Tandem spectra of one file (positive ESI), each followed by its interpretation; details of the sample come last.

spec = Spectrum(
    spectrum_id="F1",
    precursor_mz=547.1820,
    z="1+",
    peak_list=[(294.0886, 36, "C18H14O4+•"), (309.1134, 14, "C19H17O4+"), (325.1062, 16), (326.1160, 16, "C19H18O5+•"), (337.1082, 25, "C20H17O5+"), (338.1159, 13, "C20H18O5+•"), (341.1385, 100, "C20H21O5+"), (367.1170, 16, "C21H19O6+"), (369.1337, 67, "C21H21O6+"), (547.1813, 93, "precursor")]
)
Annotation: Tentative composition C27H31O12+. RT 5.4 min.

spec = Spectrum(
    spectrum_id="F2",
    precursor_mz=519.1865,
    peak_list=[(187.1483, 69, "C14H19+"), (201.1638, 61, "C15H21+"), (307.0966, 51, "C19H15O4+"), (321.1124, 65, "C20H17O4+"), (327.1229, 62, "C19H19O5+"), (339.1229, 63, "C20H19O5+"), (391.2995, 53), (409.3102, 63), (437.3054, 61), (455.3158, 100)]
)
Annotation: Composition C26H31O11+; not identified further. RT 5.1 min.

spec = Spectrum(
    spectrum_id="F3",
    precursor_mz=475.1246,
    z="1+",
    peak_list=[(91.0548, 100, "C7H7+"), (233.0448, 10, "C12H9O5+"), (293.0809, 55, "C18H13O4+"), (311.0918, 23, "C18H15O5+"), (317.0814, 10, "C20H13O4+"), (323.0911, 10, "C19H15O5+"), (335.0916, 67, "C20H15O5+"), (353.1022, 20, "C20H17O6+"), (439.1035, 16, "C23H19O9+ loss of 2 H2O"), (457.1120, 8, "C23H21O10+ loss of H2O")]
)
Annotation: Tentative composition C23H23O11+. RT 5.6 min.

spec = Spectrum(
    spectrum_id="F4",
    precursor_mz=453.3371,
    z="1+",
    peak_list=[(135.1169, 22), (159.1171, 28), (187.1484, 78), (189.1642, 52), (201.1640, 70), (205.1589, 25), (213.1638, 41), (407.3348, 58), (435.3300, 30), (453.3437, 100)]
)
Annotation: Low-mass fragments fit 159.1171 C12H15+, 135.1169 C10H15+. RT 5.7 min.

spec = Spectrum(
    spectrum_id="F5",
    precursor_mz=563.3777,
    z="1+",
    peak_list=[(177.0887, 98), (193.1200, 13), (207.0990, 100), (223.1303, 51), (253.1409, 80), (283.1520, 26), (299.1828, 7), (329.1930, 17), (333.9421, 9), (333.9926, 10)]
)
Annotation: Candidate ion formulas, none certain: C27H56NaO10+ (score 0.26, explains 72%). RT 5.6 min.

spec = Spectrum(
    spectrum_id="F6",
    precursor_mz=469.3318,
    peak_list=[(83.0496, 19, "C5H7O+"), (201.1636, 30, "C15H21+"), (205.1588, 29, "C14H21O+"), (221.1146, 21), (405.3178, 30), (411.2898, 26, "C27H39O3+ loss of C3H6O"), (423.3275, 37, "C29H43O2+ loss of CH2O2"), (425.1783, 46), (451.3200, 24, "C30H43O3+ loss of H2O"), (469.3320, 100, "precursor")]
)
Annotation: Composition C30H45O4+; not identified further. Likely class: Prenol lipids. RT 5.7 min.

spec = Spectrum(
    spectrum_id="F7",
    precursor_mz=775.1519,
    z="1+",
    peak_list=[(285.0394, 5, "C15H9O6+"), (286.0470, 5), (287.0552, 11, "C15H11O6+"), (419.0754, 13, "C23H15O8+"), (437.0867, 10, "C23H17O9+"), (599.1187, 100, "C32H23O12+")]
)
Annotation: Tentative composition C38H31O18+. A better scan would help confirm this. RT 5.9 min.

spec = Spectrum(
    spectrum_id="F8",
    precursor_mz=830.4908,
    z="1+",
    peak_list=[(85.0290, 80, "C4H5O2+"), (97.0290, 21, "C5H5O2+"), (127.0390, 36, "C6H7O3+"), (145.0497, 100, "C6H9O4+"), (163.0601, 46, "C6H11O5+"), (201.1637, 38, "C15H21+"), (203.1797, 43, "C15H23+"), (205.1588, 83, "C14H21O+"), (407.3325, 44, "C29H43O+"), (425.3403, 30)]
)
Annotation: Tentatively CC1(C)CCC2(C(=O)OC3OC(CO)C(O)C(O)C3OC3OC(CO)C(O)C(O)C3O)CCC3(C)C(=CCC4C5(C)CC(O)C(O)C(C)(C)C5CCC43C)C2C1O or a related isomer (C42H68O15, [M+NH4]+). Likely class: Prenol lipids. RT 5.1 min.
Ranked candidates for C42H68O15 [M+NH4]+: CC1(C)CCC2(C(=O)OC3OC(CO)C(O)C(O)C3OC3OC(CO)C(O)C(O)C3O)CCC3(C)C(=CCC4C5(C)CC(O)C(O)C(C)(C)C5CCC43C)C2C1O 0.33; CC1(C)CCC2(C(=O)OC3OC(COC4OC(CO)C(O)C(O)C4O)C(O)C(O)C3O)CCC3(C)C(=CCC4C5(C)CC(O)C(O)C(C)(C)C5CCC43C)C2C1O 0.03; none of these 0.64

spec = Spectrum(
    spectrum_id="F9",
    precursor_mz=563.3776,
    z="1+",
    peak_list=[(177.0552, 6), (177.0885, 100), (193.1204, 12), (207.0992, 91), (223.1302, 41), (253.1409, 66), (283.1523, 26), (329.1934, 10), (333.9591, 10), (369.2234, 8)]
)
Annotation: Candidate ion formulas, none certain: C27H56NaO10+ (score 0.33, explains 64%). RT 5.5 min.

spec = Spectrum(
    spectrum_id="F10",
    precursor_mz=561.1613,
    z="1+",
    peak_list=[(308.0680, 49, "C18H12O5+•"), (323.0912, 15, "C19H15O5+"), (339.0864, 20, "C19H15O6+"), (340.0940, 12, "C19H16O6+•"), (351.0864, 25, "C20H15O6+"), (355.1178, 100, "C20H19O6+"), (381.0970, 12, "C21H17O7+"), (383.1127, 60, "C21H19O7+"), (399.1078, 18, "C21H19O8+"), (561.1609, 58, "precursor")]
)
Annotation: Tentative composition C27H29O13+. RT 5.5 min.

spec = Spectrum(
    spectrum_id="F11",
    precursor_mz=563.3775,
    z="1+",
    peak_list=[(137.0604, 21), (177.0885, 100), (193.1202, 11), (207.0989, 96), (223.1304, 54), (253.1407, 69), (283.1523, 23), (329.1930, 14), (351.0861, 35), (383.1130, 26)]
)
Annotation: Candidate ion formulas, none certain: C27H56NaO10+ (score 0.68, explains 72%). If right, neutral C27H56O10, [M+Na]+. Assuming C27H56NaO10+: peaks explained: 329.1930 C15H30NaO6+, 137.0604 C8H9O2+. RT 5.9 min.

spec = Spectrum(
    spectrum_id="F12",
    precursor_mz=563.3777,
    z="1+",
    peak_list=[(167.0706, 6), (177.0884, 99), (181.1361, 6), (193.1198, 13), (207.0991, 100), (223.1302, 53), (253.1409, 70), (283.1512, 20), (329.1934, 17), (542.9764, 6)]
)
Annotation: Candidate ion formulas, none certain: C27H56NaO10+ (score 0.55, explains 81%). If right, neutral C27H56O10, [M+Na]+. Assuming C27H56NaO10+: fragment formulas: 329.1934 C15H30NaO6+, 167.0706 C9H11O3+. RT 5.3 min.

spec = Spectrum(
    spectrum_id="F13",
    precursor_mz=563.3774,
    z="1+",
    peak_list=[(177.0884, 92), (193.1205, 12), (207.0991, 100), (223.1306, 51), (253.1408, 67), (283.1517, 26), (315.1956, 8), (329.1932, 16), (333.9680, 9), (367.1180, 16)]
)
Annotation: Candidate ion formulas, none certain: C27H56NaO10+ (score 0.35, explains 67%). RT 5.5 min.

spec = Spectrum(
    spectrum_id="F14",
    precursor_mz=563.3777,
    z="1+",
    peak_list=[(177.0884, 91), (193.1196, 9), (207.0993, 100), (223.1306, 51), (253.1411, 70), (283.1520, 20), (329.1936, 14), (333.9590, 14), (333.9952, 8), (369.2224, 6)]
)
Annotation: Candidate ion formulas, none certain: C27H56NaO10+ (score 0.61, explains 72%). If right, neutral C27H56O10, [M+Na]+. RT 5.3 min.

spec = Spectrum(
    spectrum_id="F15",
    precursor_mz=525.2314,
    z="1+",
    peak_list=[(277.1781, 10, "C15H26NaO3+"), (287.0374, 18, "C9H12NaO9+"), (289.0532, 36, "C9H14NaO9+"), (347.2563, 15, "C20H36NaO3+"), (437.1799, 14), (463.2291, 18), (481.2423, 43, "C23H38NaO9+ loss of CO2"), (489.2102, 24), (507.2206, 52, "C24H36NaO10+ loss of H2O"), (525.2306, 100, "precursor")]
)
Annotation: Likely formula C24H38O11 ([M+Na]+, ion C24H38NaO11+). A better scan would help confirm this. RT 5.1 min.

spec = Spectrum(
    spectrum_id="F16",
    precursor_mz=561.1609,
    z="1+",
    peak_list=[(281.0809, 14, "C17H13O4+"), (308.0685, 42, "C18H12O5+•"), (339.0872, 17, "C19H15O6+"), (340.0952, 13, "C19H16O6+•"), (351.0876, 18, "C20H15O6+"), (355.1177, 100, "C20H19O6+"), (381.0956, 19), (383.1130, 60, "C21H19O7+"), (399.1072, 15, "C21H19O8+"), (561.1597, 57, "precursor")]
)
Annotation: Tentative composition C27H29O13+. RT 5.4 min.

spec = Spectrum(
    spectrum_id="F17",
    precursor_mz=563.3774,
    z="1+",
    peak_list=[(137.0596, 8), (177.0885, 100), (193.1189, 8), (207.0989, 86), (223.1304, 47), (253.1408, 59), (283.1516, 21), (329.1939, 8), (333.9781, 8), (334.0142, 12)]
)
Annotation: Candidate ion formulas, none certain: C27H56NaO10+ (score 0.39, explains 67%). RT 5.9 min.

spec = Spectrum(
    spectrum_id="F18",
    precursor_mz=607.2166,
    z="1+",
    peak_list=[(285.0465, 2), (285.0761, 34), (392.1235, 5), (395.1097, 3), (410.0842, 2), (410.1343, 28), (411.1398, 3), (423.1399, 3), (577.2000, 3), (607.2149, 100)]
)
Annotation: Candidate ion formulas, none certain: C32H32N4NaO7+ (score 0.08, explains 84%). RT 5.5 min.

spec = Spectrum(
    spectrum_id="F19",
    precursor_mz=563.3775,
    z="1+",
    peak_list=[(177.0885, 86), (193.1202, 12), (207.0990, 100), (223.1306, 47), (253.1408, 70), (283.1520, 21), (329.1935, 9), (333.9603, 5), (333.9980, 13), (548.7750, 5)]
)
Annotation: Candidate ion formulas, none certain: C27H56NaO10+ (score 0.61, explains 77%). If right, neutral C27H56O10, [M+Na]+. RT 5.8 min.

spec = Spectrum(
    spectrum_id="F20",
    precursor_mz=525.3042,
    peak_list=[(259.1667, 2, "C15H24NaO2+"), (275.9689, 1), (287.0374, 1, "C9H12NaO9+"), (289.0531, 17, "C9H14NaO9+"), (345.2422, 1), (385.4083, 1), (463.2347, 1), (481.2407, 2, "C23H38NaO9+ loss of C3H8"), (507.2220, 1), (525.3041, 100, "precursor")]
)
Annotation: Likely formula C26H46O9 ([M+Na]+, ion C26H46NaO9+). RT 5.3 min.

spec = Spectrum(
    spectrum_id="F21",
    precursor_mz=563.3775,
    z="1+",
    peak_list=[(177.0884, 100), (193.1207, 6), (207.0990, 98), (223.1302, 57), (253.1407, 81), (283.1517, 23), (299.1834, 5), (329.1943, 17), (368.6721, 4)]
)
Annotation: Candidate ion formulas, none certain: C27H56NaO10+ (score 0.66, explains 82%). If right, neutral C27H56O10, [M+Na]+. Assuming C27H56NaO10+: peaks explained: 329.1943 C15H30NaO6+, 299.1834 C14H28NaO5+. RT 5.6 min.

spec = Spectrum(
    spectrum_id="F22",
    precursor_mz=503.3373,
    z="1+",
    peak_list=[(173.1326, 23, "C13H17+"), (189.1275, 28, "C13H17O+"), (191.1432, 56, "C13H19O+"), (203.1432, 31, "C14H19O+"), (203.1796, 38, "C15H23+"), (235.1329, 83, "C14H19O3+"), (421.3105, 26, "C29H41O2+ loss of CH6O4"), (439.3210, 100, "C29H43O3+ loss of CH2O2 + H2O"), (457.3316, 24, "C29H45O4+ loss of CH2O2"), (503.3374, 30, "precursor")]
)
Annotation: Tentatively Medicagenic acid, CC1(C)CCC2(C(=O)O)CCC3(C)C(=CCC4C5(C)CC(O)C(O)C(C)(C(=O)O)C5CCC43C)C2C1 (C30H46O6, [M+H]+). RT 5.8 min.
Ranked candidates for C30H46O6 [M+H]+: Medicagenic acid, CC1(C)CCC2(C(=O)O)CCC3(C)C(=CCC4C5(C)CC(O)C(O)C(C)(C(=O)O)C5CCC43C)C2C1 0.56; none of these 0.44

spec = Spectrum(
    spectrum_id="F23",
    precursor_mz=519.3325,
    peak_list=[(187.1482, 48, "C14H19+"), (201.1636, 45, "C15H21+"), (271.0605, 81, "C15H11O5+"), (409.3096, 52, "C28H41O2+"), (437.3060, 73, "C29H41O3+ loss of CH6O4"), (455.3153, 100, "C29H43O4+ loss of CH2O2 + H2O"), (473.3265, 89, "C29H45O5+ loss of CH2O2"), (483.3128, 37, "C30H43O5+ loss of 2 H2O"), (501.3208, 54, "C30H45O6+ loss of H2O"), (519.3332, 49, "precursor")]
)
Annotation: [M+H]+ of C30H46O7; probably CC1(C)CCC2(C(=O)O)CCC3(C)C(=CCC4C5(C)CC(O)C(O)C(C)(C(=O)O)C5CCC43C)C2C1O or a near isomer. RT 5.1 min.
Ranked candidates for C30H46O7 [M+H]+: Presenegenin, CC1(C)CCC2(C(=O)O)CCC3(CO)C(=CCC4C5(C)CC(O)C(O)C(C)(C(=O)O)C5CCC43C)C2C1 0.19; CC1(C)CCC2(C(=O)O)CCC3(C)C(=CCC4C5(C)CC(O)C(O)C(C)(C(=O)O)C5CCC43C)C2C1O 0.18; Corosin, CC1CCC2(C(=O)O)CCC3(C)C(=CCC4C5(C)CC(O)C(O)C(C)(C(=O)O)C5CCC43C)C2C1(C)O 0.04; CC1(C)CCC2(C(=O)O)CCC3(C)C(=CCC4C3(C)CCC3C(C)(C(=O)O)CC(O)C(O)(O)C34C)C2C1 0.04; jaligonic acid, CC1(C(=O)O)CCC2(C(=O)O)CCC3(C)C(=CCC4C5(C)CC(O)C(O)C(C)(CO)C5CCC43C)C2C1 0.03; none of these 0.52

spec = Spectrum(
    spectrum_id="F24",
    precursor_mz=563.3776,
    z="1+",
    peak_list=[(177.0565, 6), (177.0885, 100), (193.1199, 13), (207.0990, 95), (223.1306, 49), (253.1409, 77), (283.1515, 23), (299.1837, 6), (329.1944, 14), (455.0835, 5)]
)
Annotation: Candidate ion formulas, none certain: C27H56NaO10+ (score 0.60, explains 79%). If right, neutral C27H56O10, [M+Na]+. Assuming C27H56NaO10+: assigned ions: 329.1944 C15H30NaO6+, 299.1837 C14H28NaO5+. RT 5.8 min.

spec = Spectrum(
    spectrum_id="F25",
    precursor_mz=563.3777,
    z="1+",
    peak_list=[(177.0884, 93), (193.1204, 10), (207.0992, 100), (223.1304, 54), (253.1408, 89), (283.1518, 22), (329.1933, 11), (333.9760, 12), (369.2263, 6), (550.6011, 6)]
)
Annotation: Candidate ion formulas, none certain: C27H56NaO10+ (score 0.64, explains 71%). If right, neutral C27H56O10, [M+Na]+. RT 5.6 min.

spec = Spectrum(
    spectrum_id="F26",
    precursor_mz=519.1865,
    peak_list=[(137.0598, 71, "C8H9O2+"), (187.1482, 73, "C14H19+"), (201.1638, 62, "C15H21+"), (307.0964, 77, "C19H15O4+"), (321.1119, 91, "C20H17O4+"), (327.1227, 86, "C19H19O5+"), (339.1230, 89, "C20H19O5+"), (409.3101, 63), (437.3055, 72), (455.3159, 100)]
)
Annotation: Composition C26H31O11+; not identified further. RT 5.1 min.

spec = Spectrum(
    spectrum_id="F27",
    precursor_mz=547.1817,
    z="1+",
    peak_list=[(177.0549, 51, "C10H9O3+"), (294.0889, 22, "C18H14O4+•"), (323.0914, 15, "C19H15O5+"), (326.1141, 17), (337.1080, 29, "C20H17O5+"), (341.1390, 99, "C20H21O5+"), (357.1338, 11, "C20H21O6+"), (367.1187, 16, "C21H19O6+"), (369.1331, 62, "C21H21O6+"), (547.1815, 100, "precursor")]
)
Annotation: Tentative composition C27H31O12+. RT 5.4 min.

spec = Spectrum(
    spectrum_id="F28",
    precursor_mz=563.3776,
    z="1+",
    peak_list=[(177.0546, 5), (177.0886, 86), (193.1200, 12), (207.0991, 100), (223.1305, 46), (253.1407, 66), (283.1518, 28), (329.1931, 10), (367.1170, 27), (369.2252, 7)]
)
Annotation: Candidate ion formulas, none certain: C27H56NaO10+ (score 0.67, explains 74%). If right, neutral C27H56O10, [M+Na]+. Assuming C27H56NaO10+: fragment formulas: 329.1931 C15H30NaO6+, 177.0546 C10H9O3+. RT 5.5 min.

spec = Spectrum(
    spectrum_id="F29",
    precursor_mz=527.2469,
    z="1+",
    peak_list=[(243.0478, 8, "C8H12NaO7+"), (245.0637, 7, "C8H14NaO7+"), (261.1830, 6, "C15H26NaO2+"), (263.1989, 7, "C15H28NaO2+"), (279.1932, 17, "C15H28NaO3+"), (287.0376, 51, "C9H12NaO9+"), (289.0532, 78, "C9H14NaO9+"), (441.2456, 3, "C21H38NaO8+ loss of C3H2O3"), (483.2569, 20, "C23H40NaO9+ loss of CO2"), (527.2468, 100, "precursor")]
)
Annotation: Likely formula C24H40O11 ([M+Na]+, ion C24H40NaO11+). RT 5.1 min.

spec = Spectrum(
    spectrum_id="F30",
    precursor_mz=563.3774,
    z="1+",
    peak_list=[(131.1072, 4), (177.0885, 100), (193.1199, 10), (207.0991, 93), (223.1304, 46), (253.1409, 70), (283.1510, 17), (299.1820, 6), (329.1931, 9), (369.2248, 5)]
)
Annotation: Candidate ion formulas, none certain: C27H56NaO10+ (score 0.71, explains 77%). If right, neutral C27H56O10, [M+Na]+. Assuming C27H56NaO10+: fragments: 329.1931 C15H30NaO6+, 131.1072 C7H15O2+. RT 5.8 min.

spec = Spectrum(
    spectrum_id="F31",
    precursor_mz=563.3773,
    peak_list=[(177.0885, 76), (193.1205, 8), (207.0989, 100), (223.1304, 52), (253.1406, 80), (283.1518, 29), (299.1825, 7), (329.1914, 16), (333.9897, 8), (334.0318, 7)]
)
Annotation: No annotation. RT 5.9 min.

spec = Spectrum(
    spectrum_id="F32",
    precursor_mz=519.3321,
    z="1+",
    peak_list=[(137.0599, 90, "C8H9O2+"), (187.1486, 41, "C14H19+"), (201.1639, 40, "C15H21+"), (289.0858, 47), (307.0968, 89), (321.1125, 100), (327.1227, 93), (339.1230, 98), (357.1331, 37), (455.3154, 49, "C29H43O4+ loss of CH2O2 + H2O")]
)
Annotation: Composition C30H47O7+; not identified further. RT 5.1 min.

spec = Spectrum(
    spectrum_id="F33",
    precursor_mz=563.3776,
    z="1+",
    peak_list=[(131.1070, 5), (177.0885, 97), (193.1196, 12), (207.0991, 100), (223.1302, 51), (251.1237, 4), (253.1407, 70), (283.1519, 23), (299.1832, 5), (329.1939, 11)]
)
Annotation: Candidate ion formulas, none certain: C27H56NaO10+ (score 0.65, explains 84%). If right, neutral C27H56O10, [M+Na]+. Assuming C27H56NaO10+: main product ions: 329.1939 C15H30NaO6+, 299.1832 C14H28NaO5+, 131.1070 C7H15O2+. RT 5.6 min.

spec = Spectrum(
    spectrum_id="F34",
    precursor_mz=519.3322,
    peak_list=[(187.1483, 68, "C14H19+"), (201.1639, 65, "C15H21+"), (307.0966, 80), (321.1124, 100), (327.1227, 95), (339.1229, 95), (357.1332, 61), (409.3101, 67, "C28H41O2+"), (437.3054, 63, "C29H41O3+ loss of CH6O4"), (455.3158, 95, "C29H43O4+ loss of CH2O2 + H2O")]
)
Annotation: Composition C30H47O7+; not identified further. RT 5.1 min.

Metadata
Organism: Monarda punctata
Mass spectrometer: Orbitrap Fusion
This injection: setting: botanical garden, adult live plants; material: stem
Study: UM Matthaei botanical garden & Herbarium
